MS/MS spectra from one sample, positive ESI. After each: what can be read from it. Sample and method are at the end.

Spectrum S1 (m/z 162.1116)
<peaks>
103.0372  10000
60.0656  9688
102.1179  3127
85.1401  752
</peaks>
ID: Tentative composition C7H16NO3+. This scan alone may not settle the call. Some main peaks are unassigned, so the spectrum may be mixed. Observed at 2.1 min.

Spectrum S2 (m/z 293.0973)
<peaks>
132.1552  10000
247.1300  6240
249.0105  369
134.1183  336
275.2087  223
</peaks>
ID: Tentative composition C10H17N2O8+. Another ion of the same compound would help confirm this. Some main peaks are unassigned, so the spectrum may be mixed. Observed at 3.9 min.

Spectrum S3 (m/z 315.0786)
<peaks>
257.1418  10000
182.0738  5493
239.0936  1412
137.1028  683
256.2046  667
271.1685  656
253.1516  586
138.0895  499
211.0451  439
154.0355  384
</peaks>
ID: Tentative composition C10H16N2NaO8+. This scan alone may not settle the call. Some main peaks are unassigned, so the spectrum may be mixed. Observed at 2.4 min.

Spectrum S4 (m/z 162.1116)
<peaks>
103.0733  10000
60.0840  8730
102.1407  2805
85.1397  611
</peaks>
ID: Tentative composition C7H16NO3+. This scan alone may not settle the call. Some main peaks are unassigned, so the spectrum may be mixed. Observed at 2.0 min.

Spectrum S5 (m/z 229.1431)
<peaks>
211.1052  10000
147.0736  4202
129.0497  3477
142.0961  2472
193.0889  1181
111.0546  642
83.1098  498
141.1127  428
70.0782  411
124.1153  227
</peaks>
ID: Tentative composition C12H21O4+. This scan alone may not settle the call. Some main peaks are unassigned, so the spectrum may be mixed. Observed at 3.0 min.

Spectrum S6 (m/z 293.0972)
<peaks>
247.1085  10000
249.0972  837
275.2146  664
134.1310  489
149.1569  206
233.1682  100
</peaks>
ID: Tentative composition C10H17N2O8+. Another ion of the same compound would help confirm this. Some main peaks are unassigned, so the spectrum may be mixed. Observed at 4.5 min.

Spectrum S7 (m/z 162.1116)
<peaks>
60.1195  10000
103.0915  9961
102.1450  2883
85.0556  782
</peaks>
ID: Tentative composition C7H16NO3+. This scan alone may not settle the call. Some main peaks are unassigned, so the spectrum may be mixed. Observed at 2.1 min.

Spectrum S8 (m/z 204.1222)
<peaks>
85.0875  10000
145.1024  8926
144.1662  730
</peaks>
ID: Composition C9H18NO4+; not identified further. This scan alone may not settle the call. Confidence 0.96. Observed at 2.0 min.

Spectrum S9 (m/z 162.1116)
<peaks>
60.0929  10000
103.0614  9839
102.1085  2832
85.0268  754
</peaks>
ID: Tentative composition C7H16NO3+. This scan alone may not settle the call. Some main peaks are unassigned, so the spectrum may be mixed. Observed at 2.1 min.

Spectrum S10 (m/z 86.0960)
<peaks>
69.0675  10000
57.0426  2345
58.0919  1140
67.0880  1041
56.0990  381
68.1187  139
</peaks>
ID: Composition C5H12N+; not identified further. This scan alone may not settle the call. Observed at 4.6 min.

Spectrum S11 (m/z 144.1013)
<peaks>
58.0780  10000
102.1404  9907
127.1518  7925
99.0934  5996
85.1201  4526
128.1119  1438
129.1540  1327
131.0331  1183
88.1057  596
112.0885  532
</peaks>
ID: Tentative composition C7H14NO2+. This scan alone may not settle the call. Some main peaks are unassigned, so the spectrum may be mixed. Observed at 2.0 min.

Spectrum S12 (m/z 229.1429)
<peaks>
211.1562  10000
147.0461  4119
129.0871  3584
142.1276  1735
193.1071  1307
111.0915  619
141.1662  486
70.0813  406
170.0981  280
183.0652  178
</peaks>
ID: Tentative composition C12H21O4+. This scan alone may not settle the call. Some main peaks are unassigned, so the spectrum may be mixed. Observed at 3.8 min.

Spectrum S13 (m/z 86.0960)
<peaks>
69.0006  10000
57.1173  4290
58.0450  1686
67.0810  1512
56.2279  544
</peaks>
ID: Tentative composition C5H12N+. This scan alone may not settle the call. Some main peaks are unassigned, so the spectrum may be mixed. Observed at 4.7 min.

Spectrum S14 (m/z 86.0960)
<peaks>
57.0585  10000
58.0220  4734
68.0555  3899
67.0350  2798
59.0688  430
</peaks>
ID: Tentative composition C5H12N+. This scan alone may not settle the call. Some main peaks are unassigned, so the spectrum may be mixed. Observed at 4.7 min.

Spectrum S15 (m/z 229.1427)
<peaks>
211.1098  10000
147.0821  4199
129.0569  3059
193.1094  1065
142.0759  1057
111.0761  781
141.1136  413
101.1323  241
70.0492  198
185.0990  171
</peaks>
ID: Tentative composition C12H21O4+. This scan alone may not settle the call. Some main peaks are unassigned, so the spectrum may be mixed. Observed at 4.7 min.

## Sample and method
Sample origin: Homo sapiens
MS platform: LTQ Orbitrap Velos (Thermo Scientific)
Sample: material: maternal plasma
Dataset: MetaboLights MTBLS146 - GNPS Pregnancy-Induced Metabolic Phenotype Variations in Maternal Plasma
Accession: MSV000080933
